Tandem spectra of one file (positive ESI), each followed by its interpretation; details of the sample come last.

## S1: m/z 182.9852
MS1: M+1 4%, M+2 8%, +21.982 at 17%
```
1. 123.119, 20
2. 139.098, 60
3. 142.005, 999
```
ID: Reads as inorganic or metal-containing ion. A better scan would help confirm this. (p = 0.78). RT = 24.6 min Energy setting: 35.

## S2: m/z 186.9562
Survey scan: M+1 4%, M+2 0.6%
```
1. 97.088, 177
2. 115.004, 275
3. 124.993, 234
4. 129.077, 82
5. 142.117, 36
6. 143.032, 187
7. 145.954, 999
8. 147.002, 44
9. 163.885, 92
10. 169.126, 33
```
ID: Reads as inorganic or metal-containing ion. A better scan would help confirm this. (p = 0.78). RT = 24.9 min Energy setting: 35.

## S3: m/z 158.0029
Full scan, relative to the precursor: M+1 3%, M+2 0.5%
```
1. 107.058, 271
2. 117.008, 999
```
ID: Reads as inorganic or metal-containing ion. A better scan would help confirm this. (p = 0.78). RT = 24.7 min Energy setting: 35.

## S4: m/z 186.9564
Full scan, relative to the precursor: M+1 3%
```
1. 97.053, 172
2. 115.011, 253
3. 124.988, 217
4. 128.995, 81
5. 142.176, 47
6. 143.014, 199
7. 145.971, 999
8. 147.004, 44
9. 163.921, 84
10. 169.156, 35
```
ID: Reads as inorganic or metal-containing ion. A better scan would help confirm this. (p = 0.78). RT = 25.0 min Energy setting: 35.

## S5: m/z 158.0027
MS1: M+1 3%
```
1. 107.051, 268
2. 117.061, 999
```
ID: Reads as inorganic or metal-containing ion. A better scan would help confirm this. (p = 0.78). RT = 24.4 min Energy setting: 35.

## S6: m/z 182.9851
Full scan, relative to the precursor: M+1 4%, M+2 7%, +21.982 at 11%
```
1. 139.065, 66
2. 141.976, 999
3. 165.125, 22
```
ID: Reads as inorganic or metal-containing ion. (p = 0.65). RT = 24.9 min Energy setting: 35.

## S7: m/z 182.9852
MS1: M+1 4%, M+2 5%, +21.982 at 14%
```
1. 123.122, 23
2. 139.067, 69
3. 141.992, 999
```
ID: Reads as inorganic or metal-containing ion. A better scan would help confirm this. (p = 0.78). RT = 24.5 min Energy setting: 35.

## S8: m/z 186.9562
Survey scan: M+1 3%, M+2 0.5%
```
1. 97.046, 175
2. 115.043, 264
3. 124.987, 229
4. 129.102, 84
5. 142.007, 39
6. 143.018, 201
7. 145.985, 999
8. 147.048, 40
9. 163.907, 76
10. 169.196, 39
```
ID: Reads as inorganic or metal-containing ion. A better scan would help confirm this. (p = 0.78). RT = 25.0 min Energy setting: 35.

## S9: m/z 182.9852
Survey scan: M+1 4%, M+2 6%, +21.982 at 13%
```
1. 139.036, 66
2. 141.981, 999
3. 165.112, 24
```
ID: Reads as inorganic or metal-containing ion. (p = 0.65). RT = 25.1 min Energy setting: 35.

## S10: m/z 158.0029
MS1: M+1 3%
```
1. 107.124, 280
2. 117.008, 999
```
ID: Reads as inorganic or metal-containing ion. A better scan would help confirm this. (p = 0.78). RT = 24.6 min Energy setting: 35.

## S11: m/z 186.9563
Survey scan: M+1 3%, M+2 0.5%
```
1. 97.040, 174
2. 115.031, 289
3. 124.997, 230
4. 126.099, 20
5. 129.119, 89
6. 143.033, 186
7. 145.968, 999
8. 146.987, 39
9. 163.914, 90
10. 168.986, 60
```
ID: Reads as inorganic or metal-containing ion. A better scan would help confirm this. (p = 0.78). RT = 25.1 min Energy setting: 35.

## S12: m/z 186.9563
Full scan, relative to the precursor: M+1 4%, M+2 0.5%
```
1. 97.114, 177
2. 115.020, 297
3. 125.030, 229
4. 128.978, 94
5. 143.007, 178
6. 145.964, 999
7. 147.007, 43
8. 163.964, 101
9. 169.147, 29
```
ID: Reads as inorganic or metal-containing ion. A better scan would help confirm this. (p = 0.78). RT = 24.5 min Energy setting: 35.

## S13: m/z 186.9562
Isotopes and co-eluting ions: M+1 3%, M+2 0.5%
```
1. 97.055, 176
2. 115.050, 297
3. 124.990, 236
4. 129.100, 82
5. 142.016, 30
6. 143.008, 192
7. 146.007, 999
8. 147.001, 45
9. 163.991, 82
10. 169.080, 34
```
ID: Reads as inorganic or metal-containing ion. A better scan would help confirm this. (p = 0.78). RT = 25.2 min Energy setting: 35.

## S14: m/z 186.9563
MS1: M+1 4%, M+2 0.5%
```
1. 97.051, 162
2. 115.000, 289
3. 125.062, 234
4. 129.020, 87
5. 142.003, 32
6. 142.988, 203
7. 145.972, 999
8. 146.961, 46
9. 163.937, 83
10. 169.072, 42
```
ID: Reads as inorganic or metal-containing ion. A better scan would help confirm this. (p = 0.78). RT = 25.2 min Energy setting: 35.

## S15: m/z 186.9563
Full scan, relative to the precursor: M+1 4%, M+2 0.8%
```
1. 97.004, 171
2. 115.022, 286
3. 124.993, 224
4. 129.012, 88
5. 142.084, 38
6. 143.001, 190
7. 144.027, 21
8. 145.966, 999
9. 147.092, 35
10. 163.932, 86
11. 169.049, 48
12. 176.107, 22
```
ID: Reads as inorganic or metal-containing ion. A better scan would help confirm this. (p = 0.78). RT = 25.1 min Energy setting: 35.

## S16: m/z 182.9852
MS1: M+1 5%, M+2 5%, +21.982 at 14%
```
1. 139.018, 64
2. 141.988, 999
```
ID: Reads as inorganic or metal-containing ion. A better scan would help confirm this. (p = 0.78). RT = 24.6 min Energy setting: 35.

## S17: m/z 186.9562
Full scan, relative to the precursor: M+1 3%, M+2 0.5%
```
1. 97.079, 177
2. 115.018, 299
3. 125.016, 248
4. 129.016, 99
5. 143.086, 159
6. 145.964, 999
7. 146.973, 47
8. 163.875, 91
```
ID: Reads as inorganic or metal-containing ion. A better scan would help confirm this. (p = 0.78). RT = 24.4 min Energy setting: 35.

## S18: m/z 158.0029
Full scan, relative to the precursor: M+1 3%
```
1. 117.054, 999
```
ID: Reads as inorganic or metal-containing ion. A better scan would help confirm this. (p = 0.78). RT = 24.4 min Energy setting: 35.

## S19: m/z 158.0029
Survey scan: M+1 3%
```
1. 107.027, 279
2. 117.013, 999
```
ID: Reads as inorganic or metal-containing ion. A better scan would help confirm this. (p = 0.78). RT = 24.6 min Energy setting: 35.

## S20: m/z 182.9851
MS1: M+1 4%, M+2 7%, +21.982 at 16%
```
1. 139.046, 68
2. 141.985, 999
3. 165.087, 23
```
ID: Reads as inorganic or metal-containing ion. (p = 0.65). RT = 25.1 min Energy setting: 35.

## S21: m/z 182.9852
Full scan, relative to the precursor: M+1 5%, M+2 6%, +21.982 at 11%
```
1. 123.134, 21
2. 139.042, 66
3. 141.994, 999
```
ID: Reads as inorganic or metal-containing ion. A better scan would help confirm this. (p = 0.78). RT = 24.7 min Energy setting: 35.

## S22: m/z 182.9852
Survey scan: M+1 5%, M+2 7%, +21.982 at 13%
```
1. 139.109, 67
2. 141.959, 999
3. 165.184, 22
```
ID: Reads as inorganic or metal-containing ion. (p = 0.65). RT = 24.5 min Energy setting: 35.

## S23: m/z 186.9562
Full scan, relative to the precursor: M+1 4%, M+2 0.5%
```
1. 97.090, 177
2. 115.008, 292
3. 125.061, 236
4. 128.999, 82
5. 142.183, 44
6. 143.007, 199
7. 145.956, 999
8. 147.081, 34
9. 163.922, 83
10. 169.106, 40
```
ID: Reads as inorganic or metal-containing ion. A better scan would help confirm this. (p = 0.78). RT = 25.0 min Energy setting: 35.

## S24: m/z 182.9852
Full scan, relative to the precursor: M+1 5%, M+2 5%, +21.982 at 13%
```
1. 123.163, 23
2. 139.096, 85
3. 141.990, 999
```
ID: Reads as inorganic or metal-containing ion. (p = 0.80). RT = 24.6 min Energy setting: 35.

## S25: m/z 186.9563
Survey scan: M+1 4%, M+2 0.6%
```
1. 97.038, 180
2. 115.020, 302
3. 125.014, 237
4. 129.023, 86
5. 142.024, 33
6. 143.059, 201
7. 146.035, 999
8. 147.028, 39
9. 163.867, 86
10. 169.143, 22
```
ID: Reads as inorganic or metal-containing ion. A better scan would help confirm this. (p = 0.78). RT = 24.3 min Energy setting: 35.

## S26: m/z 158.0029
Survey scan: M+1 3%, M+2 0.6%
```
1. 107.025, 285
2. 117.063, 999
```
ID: Reads as inorganic or metal-containing ion. A better scan would help confirm this. (p = 0.77). RT = 24.5 min Energy setting: 35.

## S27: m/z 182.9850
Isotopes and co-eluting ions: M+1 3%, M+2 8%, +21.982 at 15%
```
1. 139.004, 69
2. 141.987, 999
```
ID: Reads as inorganic or metal-containing ion. (p = 0.65). RT = 24.4 min Energy setting: 35.

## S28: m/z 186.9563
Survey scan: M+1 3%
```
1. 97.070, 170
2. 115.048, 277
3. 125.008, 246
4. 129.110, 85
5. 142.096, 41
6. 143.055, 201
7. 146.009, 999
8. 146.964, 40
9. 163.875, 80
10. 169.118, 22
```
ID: Reads as inorganic or metal-containing ion. A better scan would help confirm this. (p = 0.78). RT = 24.4 min Energy setting: 35.

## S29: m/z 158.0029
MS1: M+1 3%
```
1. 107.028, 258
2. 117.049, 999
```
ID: Reads as inorganic or metal-containing ion. A better scan would help confirm this. (p = 0.78). RT = 24.4 min Energy setting: 35.

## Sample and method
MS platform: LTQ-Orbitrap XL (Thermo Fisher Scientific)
Run details: a blank or control run
Title: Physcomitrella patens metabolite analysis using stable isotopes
